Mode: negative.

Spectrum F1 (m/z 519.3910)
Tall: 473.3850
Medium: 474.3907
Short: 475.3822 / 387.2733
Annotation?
Best ion formula, uncertain: C28H55O8-. Estimated probability 0.72. RT = 610 s.
Fragment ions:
- m/z 473.3850 C27H53O6- loss of CH2O2

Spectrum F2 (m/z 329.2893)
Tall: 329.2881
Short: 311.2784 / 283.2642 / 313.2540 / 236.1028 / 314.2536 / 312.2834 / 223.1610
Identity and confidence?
Best ion formula, uncertain: C20H41OS-. This scan alone may not settle the call. RT = 609 s

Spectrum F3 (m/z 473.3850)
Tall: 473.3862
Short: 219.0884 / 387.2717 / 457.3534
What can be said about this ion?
Best ion formula, uncertain: C27H53O6-. This ion alone may not settle the call. Estimated probability 0.72. RT = 606 s.
Fragment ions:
- m/z 219.0884 C9H15O6-
- m/z 457.3534 C26H49O6- loss of CH4
- m/z 473.3862 C27H53O6- precursor

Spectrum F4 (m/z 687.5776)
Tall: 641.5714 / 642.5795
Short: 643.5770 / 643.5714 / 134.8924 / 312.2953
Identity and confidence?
Reads as inorganic or metal-containing ion. Estimated probability 0.80. RT = 614 s

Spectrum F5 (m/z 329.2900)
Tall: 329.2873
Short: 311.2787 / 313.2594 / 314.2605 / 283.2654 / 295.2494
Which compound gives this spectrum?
Best ion formula, uncertain: C20H41OS-. This scan alone may not settle the call. RT = 612 s

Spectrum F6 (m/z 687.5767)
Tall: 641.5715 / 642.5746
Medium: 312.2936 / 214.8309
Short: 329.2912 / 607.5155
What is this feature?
Reads as inorganic or metal-containing ion. Estimated probability 0.80. RT = 607 s

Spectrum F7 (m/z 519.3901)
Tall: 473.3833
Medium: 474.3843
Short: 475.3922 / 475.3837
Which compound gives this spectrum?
The ion is C28H55O8-. This scan alone may not settle the call. Estimated probability 0.91. RT = 607 s.
Fragment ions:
- m/z 473.3833 C27H53O6- loss of CH2O2

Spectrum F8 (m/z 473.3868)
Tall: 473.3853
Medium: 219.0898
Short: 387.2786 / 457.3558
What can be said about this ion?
Best ion formula, uncertain: C27H53O6-. This ion alone may not settle the call. RT = 612 s

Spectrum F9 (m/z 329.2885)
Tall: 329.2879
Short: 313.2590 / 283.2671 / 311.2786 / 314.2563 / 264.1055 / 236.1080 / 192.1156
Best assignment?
Best ion formula, uncertain: C20H41OS-. This scan alone may not settle the call. RT = 614 s

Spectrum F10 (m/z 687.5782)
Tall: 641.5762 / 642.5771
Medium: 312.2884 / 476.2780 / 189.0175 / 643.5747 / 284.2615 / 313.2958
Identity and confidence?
Reads as inorganic or metal-containing ion. Estimated probability 0.80. RT = 610 s

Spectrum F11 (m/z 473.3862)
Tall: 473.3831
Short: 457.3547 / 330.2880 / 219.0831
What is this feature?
Best ion formula, uncertain: C27H53O6-. This ion alone may not settle the call. RT = 610 s

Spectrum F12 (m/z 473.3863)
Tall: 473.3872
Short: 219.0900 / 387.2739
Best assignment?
Best ion formula, uncertain: C27H53O6-. This ion alone may not settle the call. RT = 609 s

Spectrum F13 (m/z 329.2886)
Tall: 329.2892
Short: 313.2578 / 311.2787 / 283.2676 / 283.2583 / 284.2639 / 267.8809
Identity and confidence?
Best ion formula, uncertain: C20H41OS-. This scan alone may not settle the call. Estimated probability 0.70. RT = 610 s.
Fragment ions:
- m/z 311.2787 C20H39S- loss of H2O
- m/z 313.2578 C19H37OS- loss of CH4
- m/z 329.2892 C20H41OS- precursor

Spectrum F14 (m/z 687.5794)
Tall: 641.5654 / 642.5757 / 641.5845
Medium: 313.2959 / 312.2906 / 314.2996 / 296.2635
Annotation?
Reads as inorganic or metal-containing ion. Estimated probability 0.80. RT = 609 s

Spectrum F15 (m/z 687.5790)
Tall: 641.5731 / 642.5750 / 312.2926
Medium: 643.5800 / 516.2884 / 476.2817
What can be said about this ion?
Reads as inorganic or metal-containing ion. Estimated probability 0.80. RT = 605 s

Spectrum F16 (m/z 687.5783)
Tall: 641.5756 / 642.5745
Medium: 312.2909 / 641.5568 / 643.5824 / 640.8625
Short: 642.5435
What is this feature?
Best ion formula, uncertain: C40H79O8-. This scan alone may not settle the call. RT = 612 s

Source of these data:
Acquired on: Bruker timsTOF
Run type: blank
Project: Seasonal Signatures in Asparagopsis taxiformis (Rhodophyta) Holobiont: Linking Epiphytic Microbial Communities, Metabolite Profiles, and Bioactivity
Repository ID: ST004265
